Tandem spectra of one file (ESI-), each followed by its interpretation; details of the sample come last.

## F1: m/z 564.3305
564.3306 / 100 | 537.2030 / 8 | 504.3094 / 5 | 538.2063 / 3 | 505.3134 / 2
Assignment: Ion formula probably C27H51NO9P-.

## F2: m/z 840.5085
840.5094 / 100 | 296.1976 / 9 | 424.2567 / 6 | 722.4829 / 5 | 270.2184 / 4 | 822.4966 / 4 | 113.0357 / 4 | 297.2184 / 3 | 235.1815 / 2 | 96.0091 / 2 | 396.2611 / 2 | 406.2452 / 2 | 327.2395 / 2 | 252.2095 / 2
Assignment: Fragments with one fitting formula: 113.0357 C4H5N2O2-, 96.0091 C4H2NO2-. No confident formula. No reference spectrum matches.

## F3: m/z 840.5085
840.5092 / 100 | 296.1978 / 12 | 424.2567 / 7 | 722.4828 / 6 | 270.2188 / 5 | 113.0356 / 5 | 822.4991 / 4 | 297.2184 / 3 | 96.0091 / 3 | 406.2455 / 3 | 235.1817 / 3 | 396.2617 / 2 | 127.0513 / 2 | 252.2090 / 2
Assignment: Mass differences fit H2O to 822.4991. Fragments with one fitting formula: 127.0513 C5H7N2O2-, 113.0356 C4H5N2O2-, 96.0091 C4H2NO2-. No confident formula. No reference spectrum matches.

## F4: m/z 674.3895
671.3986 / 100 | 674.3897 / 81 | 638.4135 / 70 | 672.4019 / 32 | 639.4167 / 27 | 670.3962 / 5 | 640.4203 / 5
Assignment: Composition C32H57ClN5O8-; not identified further. This scan alone may not settle the call.

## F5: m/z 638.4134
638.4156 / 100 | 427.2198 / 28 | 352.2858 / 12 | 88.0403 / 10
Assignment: Ion C32H56N5O8-, likely [M-H]- of C32H57N5O8; structure open. This scan alone may not settle the call.
Assigned peaks: 88.0403 C3H6NO2-; 352.2858 C21H38NO3-; 427.2198 C19H31N4O7-; 638.4156 C32H56N5O8- (precursor)

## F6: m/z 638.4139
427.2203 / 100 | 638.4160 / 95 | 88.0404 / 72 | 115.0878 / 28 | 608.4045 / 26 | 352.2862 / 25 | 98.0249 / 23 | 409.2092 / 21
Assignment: Ion C32H56N5O8-, likely [M-H]- of C32H57N5O8; structure open. This scan alone may not settle the call.
Assigned peaks: 88.0404 C3H6NO2-; 98.0249 C4H4NO2-; 115.0878 C5H11N2O-; 352.2862 C21H38NO3-; 409.2092 C19H29N4O6-; 427.2203 C19H31N4O7-; 608.4045 C31H54N5O7-; 638.4160 C32H56N5O8- (precursor)

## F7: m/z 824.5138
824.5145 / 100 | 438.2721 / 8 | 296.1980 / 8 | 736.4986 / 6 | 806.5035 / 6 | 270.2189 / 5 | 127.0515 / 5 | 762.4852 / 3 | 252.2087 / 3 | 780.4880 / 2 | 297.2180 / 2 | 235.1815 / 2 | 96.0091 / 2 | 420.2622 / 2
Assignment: Ion formula probably C40H70N7O11-.
Assigned peaks: 96.0091 C4H2NO2-; 127.0515 C5H7N2O2-; 235.1815 C14H23N2O-; 252.2087 C14H26N3O-; 270.2189 C14H28N3O2-; 296.1980 C15H26N3O3-; 297.2180 C16H29N2O3-; 420.2622 C21H34N5O4-; 736.4986 C37H66N7O8-; 780.4880 C38H66N7O10-; 806.5035 C40H68N7O10-; 824.5145 C40H70N7O11- (precursor)

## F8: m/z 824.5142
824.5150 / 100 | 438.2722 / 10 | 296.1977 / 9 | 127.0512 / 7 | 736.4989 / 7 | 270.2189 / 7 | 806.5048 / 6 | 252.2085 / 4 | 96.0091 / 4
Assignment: Ion formula probably C40H70N7O11-.
Assigned peaks: 96.0091 C4H2NO2-; 127.0512 C5H7N2O2-; 252.2085 C14H26N3O-; 270.2189 C14H28N3O2-; 296.1977 C15H26N3O3-; 736.4989 C37H66N7O8-; 806.5048 C40H68N7O10-; 824.5150 C40H70N7O11- (precursor)
